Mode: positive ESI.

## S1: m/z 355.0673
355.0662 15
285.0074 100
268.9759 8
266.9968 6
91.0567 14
Reads as siloxane background ion. Confidence 0.95. Elutes at 74 s.

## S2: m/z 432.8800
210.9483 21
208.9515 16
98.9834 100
Reads as inorganic or metal-containing ion. Confidence 0.80. Elutes at 223 s.

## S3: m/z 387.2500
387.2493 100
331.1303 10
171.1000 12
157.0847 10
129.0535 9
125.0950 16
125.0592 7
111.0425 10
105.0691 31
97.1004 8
Tentative formulas, best first: C24H35O4+, score 0.75. Under C24H35O4+: fragment formulas: 171.1000 C9H15O3+, 157.0847 C8H13O3+, 129.0535 C6H9O3+, 125.0950 C8H13O+, 125.0592 C7H9O2+, 111.0425 C6H7O2+, 105.0691 C8H9+, 97.1004 C7H13+. Elutes at 37 s.

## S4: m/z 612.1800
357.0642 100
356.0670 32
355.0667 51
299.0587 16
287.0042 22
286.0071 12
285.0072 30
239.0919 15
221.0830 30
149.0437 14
Reads as siloxane background ion. A better scan would help confirm this. Confidence 0.93. Elutes at 163 s.

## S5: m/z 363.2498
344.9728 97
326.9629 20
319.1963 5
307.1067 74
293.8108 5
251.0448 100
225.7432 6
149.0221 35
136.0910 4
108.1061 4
Ion formula probably C22H35O4+. Much of the strong signal is not assigned to this ion. Elutes at 24 s.

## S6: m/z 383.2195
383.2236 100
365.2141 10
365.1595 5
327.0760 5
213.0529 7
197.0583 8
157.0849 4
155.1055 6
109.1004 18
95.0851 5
Fragments with one fitting formula: 157.0849 C8H13O3+, 155.1055 C9H15O2+, 109.1004 C8H13+, 95.0851 C7H11+. Elutes at 32 s.

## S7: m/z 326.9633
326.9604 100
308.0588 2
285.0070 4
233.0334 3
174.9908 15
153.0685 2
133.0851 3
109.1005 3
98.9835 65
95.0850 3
Fragments with one fitting formula: 109.1005 C8H13+, 95.0850 C7H11+. Elutes at 52 s.

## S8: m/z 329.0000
311.2382 6
310.0379 8
268.9759 7
176.9875 8 C6H6KN2S+
175.0770 5
174.9908 15
149.0617 11 C6H13O2S+
98.9834 100 C2H4KO2+
97.1004 5 C7H13+
96.9945 18 CH5O3S+
Ion formula probably C10H14KN2O4S2+. Confidence 0.50. Elutes at 90 s.
Candidates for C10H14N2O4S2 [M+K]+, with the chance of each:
- sultiame, NS(=O)(=O)c1ccc(N2CCCCS2(=O)=O)cc1 (0.43)
- something else (0.57)

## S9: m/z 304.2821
304.2818 100 C17H38NO3+ precursor
286.2725 1 C17H36NO2+ (H2O lost)
256.2615 10 C16H34NO+ (CH4O2 lost)
232.0371 1
231.0750 1
204.0421 1
122.0802 9 C4H12NO3+
118.0854 1 C5H12NO2+
[M+H]+ of C17H37NO3; a weak lead is N,N-bis(2-hydroxyethyl)tridecan-1-amine oxide, CCCCCCCCCCCCC[N+]([O-])(CCO)CCO or something close to it. Confidence 0.52. Elutes at 113 s.
Candidates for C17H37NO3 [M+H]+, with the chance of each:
- N,N-bis(2-hydroxyethyl)tridecan-1-amine oxide, CCCCCCCCCCCCC[N+]([O-])(CCO)CCO (0.39)
- something else (0.61)

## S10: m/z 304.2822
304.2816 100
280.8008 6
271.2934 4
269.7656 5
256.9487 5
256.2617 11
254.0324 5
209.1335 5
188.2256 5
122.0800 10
Ion formula probably C17H38NO3+. Elutes at 176 s.

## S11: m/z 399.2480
299.1606 16 C12H28O6P+
296.2939 7
213.0527 26
199.0714 100 C6H16O5P+
143.0091 24 C2H8O5P+
124.9987 9 C2H6O4P+
119.0846 51 C9H11+
111.0429 7 C6H7O2+
101.0949 15 C6H13O+
98.9834 10 H4O4P+
[M+H]+ of C18H39O7P; best candidate, uncertain: Tri(butoxyethyl)phosphate, CCCCOCCOP(=O)(OCCOCCCC)OCCOCCCC. Confidence 0.61. Elutes at 60 s.
Candidates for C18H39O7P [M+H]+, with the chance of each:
- Tri(butoxyethyl)phosphate, CCCCOCCOP(=O)(OCCOCCCC)OCCOCCCC (0.61)
- tris[1-(2-methylpropoxy)ethyl] phosphate, CC(C)COC(C)OP(=O)(OC(C)OCC(C)C)OC(C)OCC(C)C (0.05)
- tris[2-(2-methylpropoxy)ethyl] phosphate, CC(C)COCCOP(=O)(OCCOCC(C)C)OCCOCC(C)C (0.03)
- something else (0.31)

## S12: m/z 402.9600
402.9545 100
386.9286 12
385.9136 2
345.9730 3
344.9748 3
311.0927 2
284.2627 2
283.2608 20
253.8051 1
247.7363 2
Reads as inorganic or metal-containing ion. A better scan would help confirm this. Confidence 0.78. Elutes at 56 s.

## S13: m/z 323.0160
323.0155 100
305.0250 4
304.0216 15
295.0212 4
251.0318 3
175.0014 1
Ion formula probably C9H13N2O7P2+. A better scan would help confirm this. Elutes at 157 s.

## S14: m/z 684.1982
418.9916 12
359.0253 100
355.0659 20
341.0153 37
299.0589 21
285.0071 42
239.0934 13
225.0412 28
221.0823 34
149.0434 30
Reads as siloxane background ion. Confidence 0.95. Elutes at 95 s.

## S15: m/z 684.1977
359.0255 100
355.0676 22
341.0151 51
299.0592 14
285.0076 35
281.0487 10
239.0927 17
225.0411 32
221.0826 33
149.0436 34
Reads as siloxane background ion. Confidence 0.95. Elutes at 222 s.

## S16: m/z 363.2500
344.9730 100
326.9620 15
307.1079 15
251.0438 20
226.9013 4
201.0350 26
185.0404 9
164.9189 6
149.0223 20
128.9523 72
Ion formula probably C22H35O4+. Much of the strong signal is not assigned to this ion. Elutes at 227 s.

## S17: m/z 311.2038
209.1356 4
195.1212 5 C8H19O5+
177.1109 8 C8H17O4+
151.0950 8 C6H15O4+
147.1004 25 C7H15O3+
133.0849 100 C6H13O3+
103.0746 20 C5H11O2+
101.0584 4
99.0804 4
95.0849 4
C14H31O7+; most likely C14H30O7 as [M+H]+. No structure assigned. Confidence 0.89. Elutes at 260 s.
Candidates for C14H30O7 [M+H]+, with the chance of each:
- COCCOCCOCCOCCOCCOCCOC (0.24)
- OCCCOCCOCCOCCOCCOCCCO (0.06)
- CC(O)COC(C)COCCOCCOCCOCCO (in silico) (0.03)
- CC(O)COCCOCCOCCOCCOCC(C)O (in silico) (0.03)
- something else (0.64)

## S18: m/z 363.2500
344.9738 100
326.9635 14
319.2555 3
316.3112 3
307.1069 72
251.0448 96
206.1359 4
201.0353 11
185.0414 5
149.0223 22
Ion formula probably C22H35O4+. Much of the strong signal is not assigned to this ion. Elutes at 94 s.

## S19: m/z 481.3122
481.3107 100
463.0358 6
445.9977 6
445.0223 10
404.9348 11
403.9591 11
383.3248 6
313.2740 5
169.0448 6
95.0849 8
Fragments with one fitting formula: 95.0849 C7H11+. Elutes at 44 s.

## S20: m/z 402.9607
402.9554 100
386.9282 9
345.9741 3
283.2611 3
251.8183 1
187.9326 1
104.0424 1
Reads as inorganic or metal-containing ion. Confidence 0.80. Elutes at 247 s.

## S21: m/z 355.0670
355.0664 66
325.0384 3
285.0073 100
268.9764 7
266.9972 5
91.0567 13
Reads as siloxane background ion. Confidence 0.95. Elutes at 203 s.

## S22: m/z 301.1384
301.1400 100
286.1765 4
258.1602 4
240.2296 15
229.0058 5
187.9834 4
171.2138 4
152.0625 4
Ion formula probably C16H22NaO4+. A better scan would help confirm this. Elutes at 130 s.

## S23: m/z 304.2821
304.2816 100 C17H38NO3+ precursor
286.2710 1 C17H36NO2+ (H2O lost)
256.2611 10 C16H34NO+ (CH4O2 lost)
145.9736 1
122.0801 9 C4H12NO3+
118.0852 1 C5H12NO2+
[M+H]+ of C17H37NO3; a weak lead is N,N-bis(2-hydroxyethyl)tridecan-1-amine oxide, CCCCCCCCCCCCC[N+]([O-])(CCO)CCO or something close to it. Confidence 0.52. Elutes at 258 s.
Candidates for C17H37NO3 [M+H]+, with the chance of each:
- N,N-bis(2-hydroxyethyl)tridecan-1-amine oxide, CCCCCCCCCCCCC[N+]([O-])(CCO)CCO (0.39)
- something else (0.61)

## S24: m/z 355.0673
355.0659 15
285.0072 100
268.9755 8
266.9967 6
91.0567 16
Reads as siloxane background ion. Confidence 0.95. Elutes at 138 s.

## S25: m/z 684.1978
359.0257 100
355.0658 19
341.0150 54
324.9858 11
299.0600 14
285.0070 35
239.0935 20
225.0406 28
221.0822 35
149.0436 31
Reads as siloxane background ion. Confidence 0.95. Elutes at 25 s.

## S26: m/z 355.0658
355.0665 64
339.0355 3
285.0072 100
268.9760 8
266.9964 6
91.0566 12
Reads as siloxane background ion. Confidence 0.95. Elutes at 3 s.

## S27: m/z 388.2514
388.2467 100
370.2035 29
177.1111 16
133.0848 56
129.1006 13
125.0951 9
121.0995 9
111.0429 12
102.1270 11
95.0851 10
Fragments with one fitting formula: 133.0848 C6H13O3+, 125.0951 C8H13O+, 121.0995 C9H13+, 102.1270 C6H16N+, 95.0851 C7H11+. Elutes at 34 s.

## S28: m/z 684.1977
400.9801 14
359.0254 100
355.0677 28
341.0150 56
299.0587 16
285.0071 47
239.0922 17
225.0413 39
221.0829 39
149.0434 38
Reads as siloxane background ion. Confidence 0.95. Elutes at 159 s.

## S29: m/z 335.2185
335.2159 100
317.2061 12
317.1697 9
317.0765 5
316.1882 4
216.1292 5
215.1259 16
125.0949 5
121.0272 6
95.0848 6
Fragments with one fitting formula: 95.0848 C7H11+. Elutes at 28 s.

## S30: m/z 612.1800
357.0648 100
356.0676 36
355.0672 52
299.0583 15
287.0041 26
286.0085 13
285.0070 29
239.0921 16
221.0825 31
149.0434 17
Reads as siloxane background ion. A better scan would help confirm this. Confidence 0.93. Elutes at 99 s.

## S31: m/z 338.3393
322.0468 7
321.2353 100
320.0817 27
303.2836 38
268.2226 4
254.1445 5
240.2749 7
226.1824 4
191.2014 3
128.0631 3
Composition C22H44NO+; not identified further. A better scan would help confirm this. Much of the strong signal is not assigned to this ion. Elutes at 80 s.

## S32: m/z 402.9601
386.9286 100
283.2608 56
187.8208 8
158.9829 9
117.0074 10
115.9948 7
Reads as inorganic or metal-containing ion. A better scan would help confirm this. Confidence 0.78. Elutes at 117 s.

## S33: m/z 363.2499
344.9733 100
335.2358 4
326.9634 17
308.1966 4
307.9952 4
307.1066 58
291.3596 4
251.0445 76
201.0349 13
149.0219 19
Ion formula probably C22H35O4+. Much of the strong signal is not assigned to this ion. Elutes at 162 s.

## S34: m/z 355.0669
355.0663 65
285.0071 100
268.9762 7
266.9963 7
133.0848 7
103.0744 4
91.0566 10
Reads as siloxane background ion. Confidence 0.95. Elutes at 265 s.

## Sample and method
Organism: Homo sapiens
Instrument: LTQ Orbitrap Velos
Preparation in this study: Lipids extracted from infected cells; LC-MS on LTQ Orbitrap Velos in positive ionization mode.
This injection: method: lipidomics, positive ionization, LTQ Orbitrap Velos; treatment: icSARS-CoV delta ORF6 mutant infection; strain: 2B4; time: 48 h post-infection; dose: MOI 5; material: cells
Title: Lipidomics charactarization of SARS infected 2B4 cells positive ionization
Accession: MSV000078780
